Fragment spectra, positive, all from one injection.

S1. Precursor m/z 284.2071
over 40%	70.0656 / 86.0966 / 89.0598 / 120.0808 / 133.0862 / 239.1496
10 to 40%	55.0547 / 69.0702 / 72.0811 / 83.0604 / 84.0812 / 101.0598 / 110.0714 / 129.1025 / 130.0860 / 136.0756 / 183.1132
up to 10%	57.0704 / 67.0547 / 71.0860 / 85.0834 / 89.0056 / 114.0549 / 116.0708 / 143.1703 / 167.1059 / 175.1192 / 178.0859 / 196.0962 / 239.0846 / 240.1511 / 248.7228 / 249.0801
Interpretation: Composition C12H30NO6+; not identified further. Class: Organooxygen compounds. A better scan would help confirm this. Confidence 0.96. Elutes at 67 s.
Annotated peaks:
m/z 239.1496 C10H23O6+ loss of C2H7N
m/z 167.1059 C10H15O2+ loss of C2H15NO4
m/z 133.0862 C6H13O3+ loss of C6H17NO3
m/z 101.0598 C5H9O2+ loss of C7H21NO4
m/z 89.0598 C4H9O2+ loss of C8H21NO4
m/z 71.0860 C5H11+
m/z 69.0702 C5H9+
m/z 67.0547 C5H7+
m/z 57.0704 C4H9+
m/z 55.0547 C4H7+

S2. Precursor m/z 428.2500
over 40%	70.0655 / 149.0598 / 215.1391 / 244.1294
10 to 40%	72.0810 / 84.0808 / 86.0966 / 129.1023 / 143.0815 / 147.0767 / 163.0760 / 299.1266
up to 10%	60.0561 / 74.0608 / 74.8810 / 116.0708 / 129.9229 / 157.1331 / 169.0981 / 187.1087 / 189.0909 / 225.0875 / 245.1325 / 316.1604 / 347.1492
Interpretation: Ion formula probably C19H34N5O6+. This spectrum alone may not be enough to confirm it. Confidence 0.61. Elutes at 68 s.
Annotated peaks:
m/z 316.1604 C12H22N5O5+ loss of C7H12O
m/z 299.1266 C16H17N3O3+•
m/z 244.1294 C10H18N3O4+ loss of C9H16N2O2
m/z 225.0875 C10H13N2O4+
m/z 215.1391 C10H19N2O3+
m/z 189.0909 C12H13O2+
m/z 187.1087 C8H15N2O3+
m/z 169.0981 C8H13N2O2+
m/z 163.0760 C10H11O2+
m/z 157.1331 C8H17N2O+
m/z 149.0598 C9H9O2+
m/z 147.0767 C5H11N2O3+
m/z 143.0815 C6H11N2O2+
m/z 129.1023 C6H13N2O+
m/z 116.0708 C5H10NO2+
m/z 86.0966 C5H12N+
m/z 84.0808 C5H10N+
m/z 74.0608 C3H8NO+
m/z 72.0810 C4H10N+
m/z 70.0655 C4H8N+
Possible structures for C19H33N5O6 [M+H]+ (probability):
32% CC(C)C(NC(=O)CN)C(=O)NCC(=O)NC(C(=O)N1CCCC1C(=O)O)C(C)C
68% other

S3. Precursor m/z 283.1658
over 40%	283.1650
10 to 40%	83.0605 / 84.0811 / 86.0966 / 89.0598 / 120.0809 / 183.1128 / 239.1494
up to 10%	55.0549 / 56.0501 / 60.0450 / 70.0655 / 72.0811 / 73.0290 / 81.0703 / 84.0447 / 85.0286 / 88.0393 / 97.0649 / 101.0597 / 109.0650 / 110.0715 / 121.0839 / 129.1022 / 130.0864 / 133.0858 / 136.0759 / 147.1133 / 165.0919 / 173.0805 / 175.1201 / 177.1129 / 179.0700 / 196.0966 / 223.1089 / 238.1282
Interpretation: Ion formula probably C14H23N2O4+. A better scan would help confirm this. Confidence 0.71. Elutes at 68 s.
Annotated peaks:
m/z 283.1650 C14H23N2O4+ (precursor)
m/z 223.1089 C11H15N2O3+ loss of C3H8O
m/z 196.0966 C10H14NO3+ loss of C4H9NO
m/z 183.1128 C9H15N2O2+ loss of C5H8O2
m/z 179.0700 C10H11O3+ loss of C4H12N2O
m/z 173.0805 C8H13O4+ loss of C6H10N2
m/z 165.0919 C10H13O2+ loss of C4H10N2O2
m/z 147.1133 C6H15N2O2+ loss of C8H8O2
m/z 136.0759 C8H10NO+ loss of C6H13NO3
m/z 130.0864 C6H12NO2+ loss of C8H11NO2
m/z 129.1022 C6H13N2O+ loss of C8H10O3
m/z 120.0809 C8H10N+ loss of C6H13NO4
m/z 109.0650 C7H9O+ loss of C7H14N2O3
m/z 101.0597 C5H9O2+ loss of C9H14N2O2
m/z 97.0649 C6H9O+ loss of C8H14N2O3
m/z 88.0393 C3H6NO2+ loss of C11H17NO2
m/z 86.0966 C5H12N+ loss of C9H11NO4
m/z 85.0286 C4H5O2+ loss of C10H18N2O2
m/z 84.0811 C5H10N+ loss of C9H13NO4
m/z 84.0447 C4H6NO+ loss of C10H17NO3
m/z 83.0605 C4H7N2+
m/z 81.0703 C6H9+
m/z 73.0290 C3H5O2+
m/z 72.0811 C4H10N+
m/z 70.0655 C4H8N+
m/z 60.0450 C2H6NO+
m/z 56.0501 C3H6N+
m/z 55.0549 C4H7+

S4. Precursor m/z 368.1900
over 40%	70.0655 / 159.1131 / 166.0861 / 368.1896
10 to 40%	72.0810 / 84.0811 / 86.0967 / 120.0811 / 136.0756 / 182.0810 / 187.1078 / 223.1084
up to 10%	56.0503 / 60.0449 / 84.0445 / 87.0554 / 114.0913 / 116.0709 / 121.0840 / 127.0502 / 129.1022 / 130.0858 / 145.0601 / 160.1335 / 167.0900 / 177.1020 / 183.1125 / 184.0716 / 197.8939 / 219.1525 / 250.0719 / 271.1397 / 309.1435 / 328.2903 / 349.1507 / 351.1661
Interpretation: Low-mass fragments fit 145.0601 C5H9N2O3+, 120.0811 C8H10N+, 87.0554 C3H7N2O+, 86.0967 C5H12N+, 84.0811 C5H10N+, 84.0445 C4H6NO+, 72.0810 C4H10N+, 70.0655 C4H8N+, 60.0449 C2H6NO+. Ranked ion formulas (unconfirmed): C14H27N5NaO5+ 0.10. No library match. Elutes at 68 s.

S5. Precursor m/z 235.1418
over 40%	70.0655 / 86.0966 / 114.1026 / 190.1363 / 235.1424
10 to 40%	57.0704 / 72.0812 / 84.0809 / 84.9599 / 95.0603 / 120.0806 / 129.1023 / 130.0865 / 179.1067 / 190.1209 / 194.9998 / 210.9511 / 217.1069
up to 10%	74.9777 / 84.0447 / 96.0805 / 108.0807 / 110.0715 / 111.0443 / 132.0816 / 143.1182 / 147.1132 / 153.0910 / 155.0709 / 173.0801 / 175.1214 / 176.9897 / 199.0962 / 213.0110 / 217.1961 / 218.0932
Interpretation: Losses from the precursor: CH3NO to 190.1209. Low-mass fragments fit 108.0807 C7H10N+, 96.0805 C6H10N+, 95.0603 C5H7N2+, 86.0966 C5H12N+, 84.0809 C5H10N+, 84.0447 C4H6NO+, 72.0812 C4H10N+, 70.0655 C4H8N+, 57.0704 C4H9+. No confident formula. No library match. Elutes at 69 s.

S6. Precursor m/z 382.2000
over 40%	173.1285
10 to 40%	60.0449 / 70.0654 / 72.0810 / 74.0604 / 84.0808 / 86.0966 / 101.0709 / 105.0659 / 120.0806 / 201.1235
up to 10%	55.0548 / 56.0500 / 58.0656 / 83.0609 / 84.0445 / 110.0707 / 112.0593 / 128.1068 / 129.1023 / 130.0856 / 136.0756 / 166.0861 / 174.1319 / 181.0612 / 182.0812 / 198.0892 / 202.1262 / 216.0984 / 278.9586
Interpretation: [M+H]+ of C18H27N3O6; a weak lead is Thr-Val-Tyr, CC(C)C(NC(=O)C(N)C(C)O)C(=O)NC(Cc1ccc(O)cc1)C(=O)O or something close to it. Confidence 0.52. Elutes at 70 s.
Annotated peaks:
m/z 216.0984 C8H14N3O4+ loss of C10H14O2
m/z 201.1235 C9H17N2O3+ loss of C9H11NO3
m/z 182.0812 C9H12NO3+
m/z 173.1285 C8H17N2O2+
m/z 166.0861 C9H12NO2+
m/z 136.0756 C8H10NO+
m/z 129.1023 C6H13N2O+
m/z 120.0806 C8H10N+
m/z 105.0659 C3H9N2O2+
m/z 101.0709 C4H9N2O+
m/z 86.0966 C5H12N+
m/z 84.0808 C5H10N+
m/z 74.0604 C3H8NO+
m/z 72.0810 C4H10N+
m/z 70.0654 C4H8N+
m/z 60.0449 C2H6NO+
Possible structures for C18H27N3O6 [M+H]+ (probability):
20% Thr-Val-Tyr, CC(C)C(NC(=O)C(N)C(C)O)C(=O)NC(Cc1ccc(O)cc1)C(=O)O
5% Val-Thr-Tyr, CC(C)C(N)C(=O)NC(C(=O)NC(Cc1ccc(O)cc1)C(=O)O)C(C)O
5% Ser-Ile-Tyr, CCC(C)C(NC(=O)C(N)CO)C(=O)NC(Cc1ccc(O)cc1)C(=O)O
70% other

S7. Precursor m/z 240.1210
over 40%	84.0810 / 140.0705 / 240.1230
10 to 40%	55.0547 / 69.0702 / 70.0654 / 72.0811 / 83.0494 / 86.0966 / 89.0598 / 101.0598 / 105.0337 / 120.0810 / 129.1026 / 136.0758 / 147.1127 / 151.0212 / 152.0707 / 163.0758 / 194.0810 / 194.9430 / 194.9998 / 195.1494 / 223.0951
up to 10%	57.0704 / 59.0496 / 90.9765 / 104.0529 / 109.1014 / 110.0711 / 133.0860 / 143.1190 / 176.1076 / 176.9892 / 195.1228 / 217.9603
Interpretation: Ion C12H18NO4+, likely [M+H]+ of C12H17NO4; structure open. Confidence 0.75. Elutes at 70 s.
Annotated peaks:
m/z 240.1230 C12H18NO4+ (precursor)
m/z 223.0951 C12H15O4+ loss of NH3
m/z 194.0810 C10H12NO3+ loss of C2H6O
m/z 176.1076 C11H14NO+ loss of CH2O2 + H2O
m/z 163.0758 C10H11O2+ loss of C2H7NO2
m/z 152.0707 C8H10NO2+ loss of C4H8O2
m/z 140.0705 C7H10NO2+ loss of C5H8O2
m/z 136.0758 C8H10NO+ loss of C4H8O3
m/z 133.0860 C6H13O3+ loss of C6H5NO
m/z 120.0810 C8H10N+ loss of C4H8O4
m/z 109.1014 C8H13+ loss of C4H5NO4
m/z 105.0337 C7H5O+ loss of C5H13NO3
m/z 101.0598 C5H9O2+ loss of C7H9NO2
m/z 89.0598 C4H9O2+ loss of C8H9NO2
m/z 86.0966 C5H12N+ loss of C7H6O4
m/z 84.0810 C5H10N+ loss of C7H8O4
m/z 83.0494 C5H7O+ loss of C7H11NO3
m/z 72.0811 C4H10N+ loss of C8H8O4
m/z 70.0654 C4H8N+ loss of C8H10O4
m/z 69.0702 C5H9+ loss of C7H9NO4
m/z 59.0496 C3H7O+ loss of C9H11NO3
m/z 57.0704 C4H9+ loss of C8H9NO4
m/z 55.0547 C4H7+ loss of C8H11NO4

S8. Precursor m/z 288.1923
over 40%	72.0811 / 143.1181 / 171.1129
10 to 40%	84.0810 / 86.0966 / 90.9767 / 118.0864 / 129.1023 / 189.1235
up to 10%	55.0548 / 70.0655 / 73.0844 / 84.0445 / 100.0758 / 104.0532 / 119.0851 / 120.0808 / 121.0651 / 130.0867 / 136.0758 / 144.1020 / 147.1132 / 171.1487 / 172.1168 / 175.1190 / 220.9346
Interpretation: [M+H]+ of C13H25N3O4; a weak lead is Val-Ala-Val, CC(NC(=O)C(N)C(C)C)C(=O)NC(C(=O)O)C(C)C or something close to it. Class: Polypeptides. Confidence 0.50. Elutes at 71 s.
Annotated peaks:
m/z 189.1235 C8H17N2O3+ loss of C5H9NO
m/z 171.1129 C8H15N2O2+ loss of C5H11NO2
m/z 147.1132 C6H15N2O2+ loss of C7H11NO2
m/z 144.1020 C7H14NO2+ loss of C6H12N2O2
m/z 143.1181 C7H15N2O+ loss of C6H11NO3
m/z 130.0867 C6H12NO2+ loss of C7H14N2O2
m/z 129.1023 C6H13N2O+ loss of C7H13NO3
m/z 121.0651 C8H9O+ loss of C5H17N3O3
m/z 119.0851 C9H11+ loss of C4H15N3O4
m/z 118.0864 C5H12NO2+ loss of C8H14N2O2
m/z 100.0758 C5H10NO+ loss of C8H16N2O3
m/z 86.0966 C5H12N+
m/z 84.0810 C5H10N+
m/z 72.0811 C4H10N+
m/z 70.0655 C4H8N+
Possible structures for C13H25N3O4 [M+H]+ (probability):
50% Val-Ala-Val, CC(NC(=O)C(N)C(C)C)C(=O)NC(C(=O)O)C(C)C
50% other

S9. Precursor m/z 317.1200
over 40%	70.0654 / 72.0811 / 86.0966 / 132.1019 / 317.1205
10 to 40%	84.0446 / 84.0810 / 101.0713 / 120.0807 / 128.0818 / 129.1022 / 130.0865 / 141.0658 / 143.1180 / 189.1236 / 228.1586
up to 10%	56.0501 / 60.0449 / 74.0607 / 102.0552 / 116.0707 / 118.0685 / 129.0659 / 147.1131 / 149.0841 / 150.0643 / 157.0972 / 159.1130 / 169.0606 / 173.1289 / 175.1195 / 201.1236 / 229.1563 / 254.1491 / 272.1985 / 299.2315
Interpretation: Low-mass fragments fit 169.0606 C7H9N2O3+, 141.0658 C6H9N2O2+, 120.0807 C8H10N+, 101.0713 C4H9N2O+, 86.0966 C5H12N+, 84.0810 C5H10N+, 84.0446 C4H6NO+, 74.0607 C3H8NO+, 72.0811 C4H10N+, 70.0654 C4H8N+, 56.0501 C3H6N+. Ranked ion formulas (unconfirmed): C10H17N6O6+ 0.11. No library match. Elutes at 72 s.

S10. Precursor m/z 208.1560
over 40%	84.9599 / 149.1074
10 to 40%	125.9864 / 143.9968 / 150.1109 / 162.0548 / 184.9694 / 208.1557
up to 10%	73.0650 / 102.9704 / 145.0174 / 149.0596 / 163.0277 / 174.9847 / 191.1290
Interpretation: Ion formula probably C10H18N5+. This spectrum alone may not be enough to confirm it. Elutes at 72 s.

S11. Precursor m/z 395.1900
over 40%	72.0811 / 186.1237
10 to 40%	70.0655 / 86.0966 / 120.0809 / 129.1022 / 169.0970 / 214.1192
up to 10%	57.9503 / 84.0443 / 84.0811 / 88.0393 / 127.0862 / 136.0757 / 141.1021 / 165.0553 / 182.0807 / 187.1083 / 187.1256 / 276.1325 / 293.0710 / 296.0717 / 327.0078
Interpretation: [M+H]+ of C18H26N4O6; a weak lead is Asn-Val-Tyr, CC(C)C(NC(=O)C(N)CC(N)=O)C(=O)NC(Cc1ccc(O)cc1)C(=O)O or something close to it. Confidence 0.53. Elutes at 72 s.
Annotated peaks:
m/z 214.1192 C9H16N3O3+ loss of C9H11NO3
m/z 187.1083 C8H15N2O3+
m/z 186.1237 C8H16N3O2+
m/z 182.0807 C9H12NO3+
m/z 169.0970 C8H13N2O2+
m/z 165.0553 C9H9O3+
m/z 141.1021 C7H13N2O+
m/z 136.0757 C8H10NO+
m/z 129.1022 C6H13N2O+
m/z 127.0862 C6H11N2O+
m/z 120.0809 C8H10N+
m/z 88.0393 C3H6NO2+
m/z 86.0966 C5H12N+
m/z 84.0811 C5H10N+
m/z 84.0443 C4H6NO+
m/z 72.0811 C4H10N+
m/z 70.0655 C4H8N+
Possible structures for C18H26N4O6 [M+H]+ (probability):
53% Asn-Val-Tyr, CC(C)C(NC(=O)C(N)CC(N)=O)C(=O)NC(Cc1ccc(O)cc1)C(=O)O
4% Val-Asn-Tyr, CC(C)C(N)C(=O)NC(CC(N)=O)C(=O)NC(Cc1ccc(O)cc1)C(=O)O
43% other

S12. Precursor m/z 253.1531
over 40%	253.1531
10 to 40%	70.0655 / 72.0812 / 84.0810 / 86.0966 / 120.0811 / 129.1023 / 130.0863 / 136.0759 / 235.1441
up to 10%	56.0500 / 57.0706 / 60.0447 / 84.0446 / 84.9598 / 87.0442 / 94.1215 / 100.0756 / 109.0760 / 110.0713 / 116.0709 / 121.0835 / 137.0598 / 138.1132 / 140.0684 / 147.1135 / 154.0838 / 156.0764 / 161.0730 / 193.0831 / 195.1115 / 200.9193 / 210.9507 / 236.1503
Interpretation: Ion formula probably C11H22N2NaO3+. Confidence 0.50. Elutes at 72 s.
Annotated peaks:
m/z 253.1531 C11H22N2NaO3+ (precursor)
m/z 195.1115 C8H16N2NaO2+ loss of C3H6O
m/z 193.0831 C9H14NaO3+ loss of C2H8N2
m/z 154.0838 C6H13NNaO2+ loss of C5H9NO
m/z 140.0684 C5H11NNaO2+ loss of C6H11NO
m/z 137.0598 C8H9O2+ loss of C3H13N2NaO
m/z 136.0759 C8H10NO+ loss of C3H12NNaO2
m/z 130.0863 C6H12NO2+ loss of C5H10NNaO
m/z 129.1023 C6H13N2O+ loss of C5H9NaO2
m/z 120.0811 C8H10N+ loss of C3H12NNaO3
m/z 116.0709 C5H10NO2+ loss of C6H12NNaO
m/z 109.0760 C6H9N2+ loss of C5H13NaO3
m/z 100.0756 C5H10NO+ loss of C6H12NNaO2
m/z 87.0442 C4H7O2+ loss of C7H15N2NaO
m/z 86.0966 C5H12N+ loss of C6H10NNaO3
m/z 84.0810 C5H10N+ loss of C6H12NNaO3
m/z 84.0446 C4H6NO+ loss of C7H16NNaO2
m/z 72.0812 C4H10N+ loss of C7H12NNaO3
m/z 70.0655 C4H8N+ loss of C7H14NNaO3
m/z 60.0447 C2H6NO+ loss of C9H16NNaO2
m/z 57.0706 C4H9+ loss of C7H13N2NaO3
m/z 56.0500 C3H6N+ loss of C8H16NNaO3

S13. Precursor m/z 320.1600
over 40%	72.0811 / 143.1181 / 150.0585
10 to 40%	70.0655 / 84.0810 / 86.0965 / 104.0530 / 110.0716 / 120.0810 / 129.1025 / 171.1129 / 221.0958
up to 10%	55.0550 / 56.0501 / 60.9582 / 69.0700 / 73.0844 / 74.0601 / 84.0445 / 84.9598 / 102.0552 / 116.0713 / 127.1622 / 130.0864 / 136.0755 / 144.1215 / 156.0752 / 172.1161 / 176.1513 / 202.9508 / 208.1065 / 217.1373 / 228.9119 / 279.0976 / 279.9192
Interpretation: Low-mass fragments fit 120.0810 C8H10N+, 86.0965 C5H12N+, 84.0810 C5H10N+, 84.0445 C4H6NO+, 72.0811 C4H10N+, 70.0655 C4H8N+. No confident formula. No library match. Elutes at 73 s.

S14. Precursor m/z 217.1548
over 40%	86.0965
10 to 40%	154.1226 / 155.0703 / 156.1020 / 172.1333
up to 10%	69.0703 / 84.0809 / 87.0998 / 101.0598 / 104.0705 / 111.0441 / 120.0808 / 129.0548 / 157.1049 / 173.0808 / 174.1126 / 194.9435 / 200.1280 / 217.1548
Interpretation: Ion C10H21N2O3+, likely [M+H]+ of C10H20N2O3; structure open. Class: Carboxylic acids and derivatives. Confidence 0.85. Elutes at 73 s.
Annotated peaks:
m/z 217.1548 C10H21N2O3+ (precursor)
m/z 174.1126 C8H16NO3+ loss of C2H5N
m/z 172.1333 C9H18NO2+ loss of CH3NO
m/z 156.1020 C8H14NO2+ loss of C2H7NO
m/z 154.1226 C9H16NO+ loss of CH5NO2
m/z 111.0441 C6H7O2+ loss of C4H14N2O
m/z 104.0705 C4H10NO2+ loss of C6H11NO
m/z 86.0965 C5H12N+ loss of C5H9NO3
m/z 69.0703 C5H9+ loss of C5H12N2O3

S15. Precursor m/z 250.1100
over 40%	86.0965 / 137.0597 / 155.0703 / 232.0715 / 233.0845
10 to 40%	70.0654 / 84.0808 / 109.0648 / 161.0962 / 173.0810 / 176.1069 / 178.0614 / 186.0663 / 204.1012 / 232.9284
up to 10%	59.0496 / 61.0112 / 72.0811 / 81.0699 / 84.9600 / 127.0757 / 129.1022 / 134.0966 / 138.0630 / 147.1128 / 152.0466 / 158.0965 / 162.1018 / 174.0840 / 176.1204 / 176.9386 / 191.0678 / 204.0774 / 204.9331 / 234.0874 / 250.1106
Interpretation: Ion formula probably C10H20NO4S+. Confidence 0.87. Elutes at 73 s.
Annotated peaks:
m/z 250.1106 C10H20NO4S+ (precursor)
m/z 233.0845 C10H17O4S+ loss of NH3
m/z 173.0810 C8H13O4+ loss of C2H7NS
m/z 155.0703 C8H11O3+ loss of C2H9NOS
m/z 137.0597 C8H9O2+ loss of C2H11NO2S
m/z 127.0757 C7H11O2+ loss of C3H9NO2S
m/z 109.0648 C7H9O+ loss of C3H11NO3S
m/z 59.0496 C3H7O+ loss of C7H13NO3S

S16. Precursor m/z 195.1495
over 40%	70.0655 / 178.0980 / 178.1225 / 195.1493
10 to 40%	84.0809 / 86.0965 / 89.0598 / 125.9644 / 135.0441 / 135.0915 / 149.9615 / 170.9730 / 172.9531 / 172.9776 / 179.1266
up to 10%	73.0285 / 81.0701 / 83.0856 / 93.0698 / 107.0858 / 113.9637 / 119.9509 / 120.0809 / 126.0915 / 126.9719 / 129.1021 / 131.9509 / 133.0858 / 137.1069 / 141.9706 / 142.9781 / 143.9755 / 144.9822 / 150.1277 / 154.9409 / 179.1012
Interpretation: Composition C11H19N2O+; not identified further. A better scan would help confirm this. Elutes at 73 s.

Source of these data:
Sample origin: Rattus norvegicus
MS platform: Q Exactive
Study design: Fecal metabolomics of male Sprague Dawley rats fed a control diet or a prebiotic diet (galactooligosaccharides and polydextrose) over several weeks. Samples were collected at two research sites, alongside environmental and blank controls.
Material: feces
Data set: ONR RatStudy
Tags: Sleep Deprivation
